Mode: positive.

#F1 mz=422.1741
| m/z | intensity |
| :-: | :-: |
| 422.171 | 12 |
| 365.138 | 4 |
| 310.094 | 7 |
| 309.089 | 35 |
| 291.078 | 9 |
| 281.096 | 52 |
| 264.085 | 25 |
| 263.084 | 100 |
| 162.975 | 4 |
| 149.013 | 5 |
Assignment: Ion C23H24N3O5+, likely [M+H]+ of C23H23N3O5; structure open. Estimated probability 0.90. Eluted at 325 s.
Annotated peaks: 281.096 = C21H13O+ (loss of C2H11N3O4); 365.138 = C22H21O5+ (loss of CH3N3); 422.171 = C23H24N3O5+ (precursor)
Possible structures for C23H23N3O5 [M+H]+ (probability): CC(C)CC(NC(=O)c1cc2c([nH]c3ccccc32)c(-c2ccc(CO)o2)n1)C(=O)O (in silico) (11%); CCC(C)C(NC(=O)c1cc2c([nH]c3ccccc32)c(-c2ccc(CO)o2)n1)C(=O)O (in silico) (8%); not listed (81%)

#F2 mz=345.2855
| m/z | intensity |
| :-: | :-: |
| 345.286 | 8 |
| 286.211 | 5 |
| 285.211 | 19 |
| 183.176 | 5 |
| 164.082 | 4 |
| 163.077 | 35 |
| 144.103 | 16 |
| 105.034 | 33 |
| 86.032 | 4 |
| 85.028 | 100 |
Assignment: Tentative composition C19H38NO4+. What was isolated is the M+1 isotope of that ion. Estimated probability 0.70. Eluted at 341 s.

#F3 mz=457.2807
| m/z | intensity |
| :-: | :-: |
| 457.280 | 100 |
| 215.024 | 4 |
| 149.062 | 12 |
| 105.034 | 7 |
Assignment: Tentative composition C24H41O8+. Estimated probability 0.55. Eluted at 400 s.
Annotated peaks: 105.034 = C7H5O+; 149.062 = C9H9O2+; 457.280 = C24H41O8+ (precursor)
Possible structures for C24H40O8 [M+H]+ (probability): CCC(C)COCCOCCOCCOCCOCCOCCOC(=O)c1ccccc1 (20%); CCCCCOCCOCCOCCOCCOCCOCCOC(=O)c1ccccc1 (5%); not listed (75%)

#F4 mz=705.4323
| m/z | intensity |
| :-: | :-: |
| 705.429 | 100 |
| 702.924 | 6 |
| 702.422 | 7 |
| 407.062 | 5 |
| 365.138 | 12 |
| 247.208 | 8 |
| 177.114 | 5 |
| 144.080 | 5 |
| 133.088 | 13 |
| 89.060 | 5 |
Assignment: Small ions: 89.060 C4H9O2+. Possible markers: 89.060 (polyethylene glycol unit). Formula: undetermined. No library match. Eluted at 418 s.

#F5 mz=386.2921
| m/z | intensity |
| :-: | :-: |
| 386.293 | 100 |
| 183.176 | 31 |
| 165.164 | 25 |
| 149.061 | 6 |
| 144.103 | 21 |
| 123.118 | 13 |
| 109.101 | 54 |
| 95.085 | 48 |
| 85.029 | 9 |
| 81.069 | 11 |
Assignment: Ion C21H40NO5+, likely [M+H]+ of C21H39NO5; structure open. Estimated probability 0.85. Eluted at 326 s.
Annotated peaks: 81.069 = C6H9+; 85.029 = C4H5O2+; 95.085 = C7H11+; 109.101 = C8H13+; 123.118 = C9H15+; 144.103 = C7H14NO2+; 149.061 = C9H9O2+; 165.164 = C12H21+; 183.176 = C12H23O+; 386.293 = C21H40NO5+ (precursor)

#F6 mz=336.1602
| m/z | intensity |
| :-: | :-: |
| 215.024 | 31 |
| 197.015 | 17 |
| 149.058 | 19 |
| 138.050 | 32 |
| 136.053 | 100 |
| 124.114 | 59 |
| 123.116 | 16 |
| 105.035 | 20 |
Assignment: Tentative composition C15H27ClNO5+. Estimated probability 0.50. Eluted at 337 s.
Annotated peaks: 105.035 = C7H5O+; 123.116 = C9H15+; 124.114 = C8H14N+; 136.053 = C5H11ClNO+; 149.058 = C9H9O2+ (loss of C6H18ClNO3)
Possible structures for C15H26ClNO5 [M+H]+ (probability): CC1(C)CC(OC(=O)CCC(=O)O)CC(C)(C)N1OCCCl (in silico) (15%); not listed (85%)

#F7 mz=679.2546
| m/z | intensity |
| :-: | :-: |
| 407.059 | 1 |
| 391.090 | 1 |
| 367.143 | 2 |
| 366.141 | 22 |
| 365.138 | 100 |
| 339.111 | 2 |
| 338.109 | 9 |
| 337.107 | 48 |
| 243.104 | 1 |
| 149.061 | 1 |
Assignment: Candidate ion formulas, none certain: C40H39O10+, score 0.20; C33H43O15+, score 0.16. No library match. Eluted at 364 s.

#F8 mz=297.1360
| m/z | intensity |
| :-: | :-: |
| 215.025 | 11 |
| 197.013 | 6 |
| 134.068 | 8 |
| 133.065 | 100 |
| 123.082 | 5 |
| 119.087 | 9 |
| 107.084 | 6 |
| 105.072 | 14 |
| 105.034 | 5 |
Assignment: Ion C15H21O6+, likely [M+H]+ of C15H20O6; structure open. Estimated probability 0.90. Eluted at 332 s.
Annotated peaks: 105.034 = C7H5O+ (loss of C8H16O5); 107.084 = C8H11+ (loss of C7H10O6); 119.087 = C9H11+ (loss of C6H10O6); 123.082 = C8H11O+ (loss of C7H10O5); 133.065 = C9H9O+ (loss of C6H12O5)

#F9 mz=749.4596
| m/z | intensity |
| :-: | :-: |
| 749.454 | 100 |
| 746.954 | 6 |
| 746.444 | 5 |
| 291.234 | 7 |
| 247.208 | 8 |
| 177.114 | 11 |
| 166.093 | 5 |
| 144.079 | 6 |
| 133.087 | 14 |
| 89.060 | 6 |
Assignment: Small ions: 89.060 C4H9O2+. Possible markers: 89.060 (polyethylene glycol unit). Formula: undetermined. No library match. Eluted at 416 s.

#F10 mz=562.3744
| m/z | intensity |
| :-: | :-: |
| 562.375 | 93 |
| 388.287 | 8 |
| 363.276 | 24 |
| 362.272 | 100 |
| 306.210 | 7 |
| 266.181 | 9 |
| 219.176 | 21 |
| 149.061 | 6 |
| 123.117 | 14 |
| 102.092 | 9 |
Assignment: Tentative composition C32H52NO7+. Estimated probability 0.61. Eluted at 341 s.
Annotated peaks: 102.092 = C5H12NO+; 123.117 = C9H15+; 149.061 = C9H9O2+; 219.176 = C15H23O+; 306.210 = C18H28NO3+; 362.272 = C22H36NO3+; 388.287 = C24H38NO3+ (loss of C8H14O4); 562.375 = C32H52NO7+ (precursor)
Possible structures for C32H51NO7 [M+H]+ (probability): CC(C)(C)c1cc(CCC(=O)OCCN2C(C)(C)CC(OC(=O)CCC(=O)O)CC2(C)C)cc(C(C)(C)C)c1O (in silico) (19%); not listed (81%)

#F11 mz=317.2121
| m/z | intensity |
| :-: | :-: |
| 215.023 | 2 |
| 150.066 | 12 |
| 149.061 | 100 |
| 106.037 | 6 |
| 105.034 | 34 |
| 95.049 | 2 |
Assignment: A weak lead: FA 18:3;O, C18H30O3, [M+Na]+. This ion alone may not settle the call. Estimated probability 0.53. Eluted at 409 s.
Annotated peaks: 105.034 = C7H5O+; 149.061 = C9H9O2+ (loss of C9H21NaO)

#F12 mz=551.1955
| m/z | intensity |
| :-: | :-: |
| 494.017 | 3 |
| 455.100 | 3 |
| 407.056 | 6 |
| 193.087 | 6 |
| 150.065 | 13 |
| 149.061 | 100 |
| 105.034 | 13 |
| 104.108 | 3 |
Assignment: Ion C30H31O10+, likely [M+H]+ of C30H30O10; structure open. Likely class: Benzene and substituted derivatives. This scan alone may not settle the call. Estimated probability 0.91. Eluted at 402 s.
Annotated peaks: 105.034 = C7H5O+; 149.061 = C9H9O2+; 193.087 = C11H13O3+
Possible structures for C30H30O10 [M+H]+ (probability): O=C(OCCOCCOC(=O)c1ccccc1C(=O)OCCOCCOC(=O)c1ccccc1)c1ccccc1 (in silico) (19%); not listed (81%)

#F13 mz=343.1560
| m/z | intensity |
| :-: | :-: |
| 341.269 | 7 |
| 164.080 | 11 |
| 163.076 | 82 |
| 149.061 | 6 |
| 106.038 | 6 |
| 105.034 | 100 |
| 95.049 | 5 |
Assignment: [M+H]+ of C20H22O5; best candidate, uncertain: Di(propylene glycol) dibenzoate, CC(COCC(C)OC(=O)c1ccccc1)OC(=O)c1ccccc1. Likely class: Benzene and substituted derivatives. Estimated probability 0.60. Eluted at 304 s.
Annotated peaks: 95.049 = C6H7O+; 105.034 = C7H5O+; 149.061 = C9H9O2+ (loss of C11H14O3); 163.076 = C10H11O2+ (loss of C10H12O3)
Possible structures for C20H22O5 [M+H]+ (probability): Di(propylene glycol) dibenzoate, CC(COCC(C)OC(=O)c1ccccc1)OC(=O)c1ccccc1 (60%); 2-(2-benzoyloxypropoxy)propyl benzoate, CC(COC(=O)c1ccccc1)OCC(C)OC(=O)c1ccccc1 (11%); 3-(3-benzoyloxypropoxy)propyl benzoate, O=C(OCCCOCCCOC(=O)c1ccccc1)c1ccccc1 (10%); 2-(1-benzoyloxypropan-2-yloxy)propyl benzoate, CC(COC(=O)c1ccccc1)OC(C)COC(=O)c1ccccc1 (9%); not listed (10%)

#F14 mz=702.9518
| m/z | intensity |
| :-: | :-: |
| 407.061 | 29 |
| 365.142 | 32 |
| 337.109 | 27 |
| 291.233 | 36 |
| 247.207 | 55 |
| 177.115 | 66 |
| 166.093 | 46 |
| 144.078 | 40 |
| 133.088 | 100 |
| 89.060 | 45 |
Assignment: Small ions: 89.060 C4H9O2+. Possible markers: 89.060 (polyethylene glycol unit). Formula: undetermined. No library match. Eluted at 419 s.

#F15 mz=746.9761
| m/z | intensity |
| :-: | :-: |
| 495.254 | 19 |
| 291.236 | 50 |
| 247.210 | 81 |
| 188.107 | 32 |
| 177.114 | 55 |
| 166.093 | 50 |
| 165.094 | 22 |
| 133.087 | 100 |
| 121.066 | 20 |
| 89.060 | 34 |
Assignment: Small ions: 89.060 C4H9O2+. Possible markers: 89.060 (polyethylene glycol unit). Formula: undetermined. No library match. Eluted at 417 s.

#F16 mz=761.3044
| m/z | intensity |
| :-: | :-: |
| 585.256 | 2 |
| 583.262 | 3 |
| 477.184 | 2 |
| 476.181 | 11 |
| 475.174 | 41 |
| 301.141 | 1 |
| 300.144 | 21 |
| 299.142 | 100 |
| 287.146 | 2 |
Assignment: [M+H]+ of C39H44N4O12; a weak lead is Bilirubin glucuronide, C=CC1=C(C)C(=Cc2[nH]c(Cc3[nH]c(C=C4NC(=O)C(C)=C4C=C)c(C)c3CCC(=O)O)c(CCC(=O)OC3OC(C(=O)O)C(O)C(O)C3O)c2C)NC1=O or something close to it. Likely class: Tetrapyrroles and derivatives. Estimated probability 0.53. Eluted at 329 s.
Possible structures for C39H44N4O12 [M+H]+ (probability): Bilirubin glucuronide, C=CC1=C(C)C(=Cc2[nH]c(Cc3[nH]c(C=C4NC(=O)C(C)=C4C=C)c(C)c3CCC(=O)O)c(CCC(=O)OC3OC(C(=O)O)C(O)C(O)C3O)c2C)NC1=O (23%); mono(glucosyluronic acid)bilirubin, C=CC1=C(C)C(=Cc2[nH]c(Cc3[nH]c(C=C4NC(=O)C(C)=C4C=C)c(C)c3CCC(=O)OC3OC(C(=O)O)C(O)C(O)C3O)c(CCC(=O)O)c2C)NC1=O (21%); C=CC1=C(C)C(=Cc2[nH]c(Cc3[nH]c(C=C4NC(=O)C(C)=C4C=C)c(C)c3CCC(=O)O)c(CCC(=O)OC3C(O)C(O)OC(C(=O)O)C3O)c2C)NC1=O (3%); C=CC1=C(C)C(=Cc2[nH]c(Cc3[nH]c(C=C4NC(=O)C(C)=C4C=C)c(C)c3CCC(=O)O)c(CCC(=O)OC3C(O)OC(C(=O)O)C(O)C3O)c2C)NC1=O (3%); not listed (50%)

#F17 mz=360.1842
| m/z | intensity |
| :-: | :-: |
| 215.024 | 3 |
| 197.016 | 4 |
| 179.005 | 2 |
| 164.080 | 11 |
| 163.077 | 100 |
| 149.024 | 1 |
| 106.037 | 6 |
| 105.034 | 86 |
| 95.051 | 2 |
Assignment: [M+NH4]+ of C20H22O5; best candidate, uncertain: Di(propylene glycol) dibenzoate, CC(COCC(C)OC(=O)c1ccccc1)OC(=O)c1ccccc1. Likely class: Benzene and substituted derivatives. Estimated probability 0.63. Eluted at 408 s.
Annotated peaks: 105.034 = C7H5O+; 163.077 = C10H11O2+ (loss of C10H15NO3)
Possible structures for C20H22O5 [M+NH4]+ (probability): Di(propylene glycol) dibenzoate, CC(COCC(C)OC(=O)c1ccccc1)OC(=O)c1ccccc1 (63%); 2-(2-benzoyloxypropoxy)propyl benzoate, CC(COC(=O)c1ccccc1)OCC(C)OC(=O)c1ccccc1 (14%); 2-(1-benzoyloxypropan-2-yloxy)propyl benzoate, CC(COC(=O)c1ccccc1)OC(C)COC(=O)c1ccccc1 (6%); 3-(3-benzoyloxypropoxy)propyl benzoate, O=C(OCCCOCCCOC(=O)c1ccccc1)c1ccccc1 (4%); not listed (13%)

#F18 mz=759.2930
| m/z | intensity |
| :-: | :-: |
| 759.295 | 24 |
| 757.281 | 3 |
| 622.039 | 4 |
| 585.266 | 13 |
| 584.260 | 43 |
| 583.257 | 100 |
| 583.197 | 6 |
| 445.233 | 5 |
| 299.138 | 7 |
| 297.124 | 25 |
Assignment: Ion C39H43N4O12+, likely [M+H]+ of C39H42N4O12; structure open. Likely class: Tetrapyrroles and derivatives. This scan alone may not settle the call. Estimated probability 0.79. Eluted at 290 s.
Annotated peaks: 297.124 = C17H17N2O3+; 583.257 = C33H35N4O6+ (loss of C6H8O6); 759.295 = C39H43N4O12+ (precursor)

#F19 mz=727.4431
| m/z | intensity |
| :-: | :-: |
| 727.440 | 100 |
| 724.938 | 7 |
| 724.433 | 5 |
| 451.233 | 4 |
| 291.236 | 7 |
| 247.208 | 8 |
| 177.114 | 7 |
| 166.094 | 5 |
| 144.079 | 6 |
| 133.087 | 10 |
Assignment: Formula: undetermined. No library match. Eluted at 416 s.

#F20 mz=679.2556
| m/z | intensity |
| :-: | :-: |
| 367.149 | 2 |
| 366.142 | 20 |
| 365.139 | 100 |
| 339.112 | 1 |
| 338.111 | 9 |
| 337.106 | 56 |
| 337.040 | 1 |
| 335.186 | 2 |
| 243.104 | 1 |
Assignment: Candidate ion formulas, none certain: C40H39O10+, score 0.19; C33H43O15+, score 0.18. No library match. Eluted at 331 s.

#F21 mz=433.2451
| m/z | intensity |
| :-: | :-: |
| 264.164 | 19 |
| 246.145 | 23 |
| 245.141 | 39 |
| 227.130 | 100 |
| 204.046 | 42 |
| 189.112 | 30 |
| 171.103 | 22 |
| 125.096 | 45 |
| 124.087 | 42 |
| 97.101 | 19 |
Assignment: Tentative composition C21H37O9+. Eluted at 293 s.
Annotated peaks: 97.101 = C7H13+; 125.096 = C8H13O+; 171.103 = C9H15O3+; 189.112 = C9H17O4+; 227.130 = C12H19O4+; 245.141 = C12H21O5+ (loss of C9H16O4)

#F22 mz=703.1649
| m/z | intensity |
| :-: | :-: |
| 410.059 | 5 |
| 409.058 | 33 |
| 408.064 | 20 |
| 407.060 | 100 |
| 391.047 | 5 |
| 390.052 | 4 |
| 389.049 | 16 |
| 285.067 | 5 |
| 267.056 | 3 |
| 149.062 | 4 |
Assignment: Candidate ion formulas, none certain: C28H35N2O17S+, score 0.22. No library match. Eluted at 361 s.

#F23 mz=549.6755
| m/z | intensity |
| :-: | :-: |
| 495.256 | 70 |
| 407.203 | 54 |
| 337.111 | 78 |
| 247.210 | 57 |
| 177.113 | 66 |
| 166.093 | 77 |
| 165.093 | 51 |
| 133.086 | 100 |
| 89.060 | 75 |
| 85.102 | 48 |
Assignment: Small ions: 89.060 C4H9O2+, 85.102 C6H13+. Possible markers: 89.060 (polyethylene glycol unit). Formula: undetermined. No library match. Eluted at 415 s.

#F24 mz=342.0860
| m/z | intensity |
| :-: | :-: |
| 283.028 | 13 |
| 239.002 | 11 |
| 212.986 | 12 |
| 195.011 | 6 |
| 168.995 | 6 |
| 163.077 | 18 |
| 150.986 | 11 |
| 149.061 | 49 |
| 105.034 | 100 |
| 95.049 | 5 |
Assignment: Candidate ion formulas, none certain: C13H17N3O6P+, score 0.36. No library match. Eluted at 361 s.

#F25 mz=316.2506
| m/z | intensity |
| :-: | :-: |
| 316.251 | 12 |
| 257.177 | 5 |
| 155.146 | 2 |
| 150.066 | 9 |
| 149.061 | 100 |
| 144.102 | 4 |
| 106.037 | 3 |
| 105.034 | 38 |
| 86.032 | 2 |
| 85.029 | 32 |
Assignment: Tentative composition C17H34NO4+. Estimated probability 0.69. Eluted at 299 s.
Annotated peaks: 85.029 = C4H5O2+; 105.034 = C7H5O+; 144.102 = C7H14NO2+ (loss of C10H20O2); 149.061 = C9H9O2+ (loss of C8H25NO2); 257.177 = C14H25O4+ (loss of C3H9N); 316.251 = C17H34NO4+ (precursor)

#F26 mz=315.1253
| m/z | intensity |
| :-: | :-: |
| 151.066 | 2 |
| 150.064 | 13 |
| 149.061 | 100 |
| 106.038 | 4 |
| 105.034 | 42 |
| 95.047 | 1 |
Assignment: [M+H]+ of C18H18O5; probably Diethylene glycol dibenzoate, O=C(OCCOCCOC(=O)c1ccccc1)c1ccccc1 or a near isomer. Estimated probability 0.89. Eluted at 322 s.
Annotated peaks: 105.034 = C7H5O+; 149.061 = C9H9O2+ (loss of C9H10O3)
Possible structures for C18H18O5 [M+H]+ (probability): Diethylene glycol dibenzoate, O=C(OCCOCCOC(=O)c1ccccc1)c1ccccc1 (48%); not listed (52%)

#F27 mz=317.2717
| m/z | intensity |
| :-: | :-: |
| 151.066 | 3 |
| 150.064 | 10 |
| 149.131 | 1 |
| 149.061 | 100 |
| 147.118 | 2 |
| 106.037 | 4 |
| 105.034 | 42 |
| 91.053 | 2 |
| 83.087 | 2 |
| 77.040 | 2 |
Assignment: Ion C18H37O4+, likely [M+H]+ of C18H36O4; structure open. Eluted at 339 s.

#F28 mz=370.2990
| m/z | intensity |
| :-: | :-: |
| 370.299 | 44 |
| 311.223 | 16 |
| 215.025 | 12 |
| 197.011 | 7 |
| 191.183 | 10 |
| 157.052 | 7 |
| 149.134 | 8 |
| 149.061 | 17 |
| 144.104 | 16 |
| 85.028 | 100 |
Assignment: A weak lead: CAR 14:1, C21H40NO4, [M]+. Estimated probability 0.64. Eluted at 363 s.
Annotated peaks: 85.028 = C4H5O2+; 144.104 = C7H14NO2+; 149.061 = C9H9O2+; 149.134 = C11H17+; 311.223 = C18H31O4+ (loss of C3H9N); 370.299 = C21H40NO4+ (precursor)

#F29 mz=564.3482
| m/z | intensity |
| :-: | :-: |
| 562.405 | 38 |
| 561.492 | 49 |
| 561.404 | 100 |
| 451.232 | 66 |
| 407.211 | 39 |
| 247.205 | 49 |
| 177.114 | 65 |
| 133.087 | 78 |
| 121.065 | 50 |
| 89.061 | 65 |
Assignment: Small ions: 89.061 C4H9O2+. Possible markers: 89.061 (polyethylene glycol unit). Formula: undetermined. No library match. Eluted at 415 s.

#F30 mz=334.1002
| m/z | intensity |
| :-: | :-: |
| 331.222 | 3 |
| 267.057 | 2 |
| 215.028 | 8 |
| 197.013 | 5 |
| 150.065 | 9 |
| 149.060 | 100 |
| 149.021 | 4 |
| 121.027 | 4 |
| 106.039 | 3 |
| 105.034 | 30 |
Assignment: Formula: undetermined. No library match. Eluted at 309 s.

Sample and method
Instrument: maXis
Study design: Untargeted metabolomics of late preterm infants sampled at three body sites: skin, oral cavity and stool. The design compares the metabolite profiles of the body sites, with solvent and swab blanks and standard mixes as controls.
Method: C18 RP-UPLC maXis Impact positive mode
Run type: blank
Repository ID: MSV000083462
